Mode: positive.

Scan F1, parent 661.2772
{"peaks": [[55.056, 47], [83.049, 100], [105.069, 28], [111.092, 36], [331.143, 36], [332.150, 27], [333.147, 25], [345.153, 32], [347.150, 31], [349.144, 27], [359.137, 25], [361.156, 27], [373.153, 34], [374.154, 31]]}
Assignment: Small ions: 111.092 C6H11N2+, 105.069 C8H9+, 83.049 C5H7O+. No formula scored well. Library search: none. tR 27.9 min.

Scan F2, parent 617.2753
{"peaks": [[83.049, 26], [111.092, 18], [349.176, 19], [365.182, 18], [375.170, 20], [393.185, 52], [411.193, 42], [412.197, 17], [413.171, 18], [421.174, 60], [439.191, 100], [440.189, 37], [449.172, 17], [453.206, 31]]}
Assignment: Small ions: 111.092 C6H11N2+, 83.049 C5H7O+. No formula scored well. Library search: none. tR 27.7 min.

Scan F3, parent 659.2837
{"peaks": [[83.049, 17, "C5H7O+"], [183.076, 8], [197.094, 8, "C14H13O+"], [213.093, 10], [215.107, 18], [223.073, 17, "C15H11O2+"], [225.090, 100], [226.090, 22], [241.084, 17, "C15H13O3+"], [243.099, 16, "C15H15O3+"], [439.182, 18], [449.169, 30, "C30H25O4+"], [467.179, 24, "C30H27O5+"], [509.194, 8, "C32H29O6+"]]}
Assignment: Tentative composition C38H43O10+. tR 30.1 min.

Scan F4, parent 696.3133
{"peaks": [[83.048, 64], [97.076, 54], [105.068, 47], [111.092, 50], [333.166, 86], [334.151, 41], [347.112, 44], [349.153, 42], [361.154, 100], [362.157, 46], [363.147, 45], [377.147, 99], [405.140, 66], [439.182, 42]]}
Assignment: Small ions: 111.092 C6H11N2+, 97.076 C5H9N2+. No formula scored well. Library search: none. tR 28.1 min.

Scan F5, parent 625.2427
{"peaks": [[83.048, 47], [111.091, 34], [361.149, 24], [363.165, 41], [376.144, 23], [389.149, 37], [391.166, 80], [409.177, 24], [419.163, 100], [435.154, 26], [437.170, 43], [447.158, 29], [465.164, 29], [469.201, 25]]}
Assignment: Small ions: 111.091 C6H11N2+. No formula scored well. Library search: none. tR 27.9 min.

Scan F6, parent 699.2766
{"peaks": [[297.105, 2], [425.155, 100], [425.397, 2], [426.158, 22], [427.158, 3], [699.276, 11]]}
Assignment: Tentative composition C38H44NaO11+. This ion alone may not settle the call. tR 30.5 min.

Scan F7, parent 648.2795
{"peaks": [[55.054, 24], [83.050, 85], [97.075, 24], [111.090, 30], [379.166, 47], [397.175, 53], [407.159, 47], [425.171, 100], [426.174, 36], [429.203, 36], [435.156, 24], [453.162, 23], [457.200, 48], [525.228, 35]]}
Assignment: Small ions: 97.075 C5H9N2+, 83.050 C5H7O+, 55.054 C4H7+. No formula scored well. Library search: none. tR 27.8 min.

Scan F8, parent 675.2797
{"peaks": [[83.051, 33], [97.075, 38], [111.090, 57], [119.082, 35], [401.147, 41], [409.177, 44, "C28H25O3+"], [419.162, 54, "C29H23O3+"], [437.176, 100, "C22H29O9+"], [438.175, 36], [447.151, 28], [451.190, 26, "C30H27O4+"], [465.166, 93, "C30H25O5+"], [466.168, 46], [497.185, 36]]}
Assignment: Tentative composition C38H43O11+. tR 27.0 min.

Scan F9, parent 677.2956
{"peaks": [[55.055, 8], [83.050, 16, "C5H7O+"], [97.078, 7], [111.092, 10], [169.100, 7, "C13H13+"], [183.077, 10], [187.108, 6], [197.095, 23, "C14H13O+"], [198.096, 8], [213.084, 7], [223.072, 8], [225.089, 100], [226.089, 14], [243.095, 12]]}
Assignment: Tentative composition C38H45O11+. This ion alone may not settle the call. tR 30.3 min.

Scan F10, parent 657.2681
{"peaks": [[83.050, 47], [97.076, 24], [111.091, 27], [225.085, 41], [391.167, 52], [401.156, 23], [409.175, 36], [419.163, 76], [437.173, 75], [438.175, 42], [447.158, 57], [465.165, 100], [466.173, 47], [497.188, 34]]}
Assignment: Small ions: 111.091 C6H11N2+, 97.076 C5H9N2+. No formula scored well. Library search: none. tR 27.0 min.

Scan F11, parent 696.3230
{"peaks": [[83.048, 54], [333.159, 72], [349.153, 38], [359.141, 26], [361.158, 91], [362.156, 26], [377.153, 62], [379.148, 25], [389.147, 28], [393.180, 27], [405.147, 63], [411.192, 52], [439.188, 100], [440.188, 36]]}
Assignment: No formula scored well. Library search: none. tR 27.9 min.

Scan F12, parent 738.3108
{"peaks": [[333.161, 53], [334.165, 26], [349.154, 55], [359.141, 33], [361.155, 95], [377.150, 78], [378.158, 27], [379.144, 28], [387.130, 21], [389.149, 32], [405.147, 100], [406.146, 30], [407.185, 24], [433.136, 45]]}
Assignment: Formula candidates: C39H48NO13+ 0.12. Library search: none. tR 29.1 min.

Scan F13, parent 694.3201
{"peaks": [[83.050, 12, "C5H7O+"], [111.090, 10], [183.080, 11, "C13H11O+"], [225.090, 100], [226.094, 14], [243.102, 22, "C18H13N+•"], [275.130, 8], [325.143, 8, "C20H21O4+"], [385.169, 15, "C15H29O11+"], [403.163, 12, "C21H25NO7+•"], [439.188, 13, "C29H27O4+"], [449.170, 9], [467.179, 36, "C22H29NO10+•"], [468.188, 8]]}
Assignment: Tentative composition C38H48NO11+. tR 29.9 min.

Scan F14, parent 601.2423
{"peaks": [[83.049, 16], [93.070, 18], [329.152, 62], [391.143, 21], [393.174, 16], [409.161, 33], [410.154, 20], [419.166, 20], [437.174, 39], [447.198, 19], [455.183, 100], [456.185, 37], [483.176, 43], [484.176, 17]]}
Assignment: Precursor loses C6H10O4 to 455.183. Small ions: 93.070 C7H9+. No formula scored well. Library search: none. tR 28.0 min.

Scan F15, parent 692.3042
{"peaks": [[83.050, 69, "C5H7O+"], [119.087, 47], [223.076, 39], [225.089, 36], [363.167, 39], [391.165, 76], [392.163, 34, "C27H22NO2+"], [401.148, 34, "C24H21N2O4+"], [409.178, 58, "C28H25O3+"], [419.163, 85, "C29H23O3+"], [437.172, 100], [438.178, 37], [447.157, 50, "C30H23O4+"], [465.167, 84]]}
Assignment: Tentative composition C39H42N5O7+. tR 26.9 min.

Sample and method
Organism or sample type: Sarcandra hainanensis
Instrument: 6520B Q-TOF LC/MS
Material: plant extract
Study: UPLC-MS/MS data of Sarcandra hainanensis extract
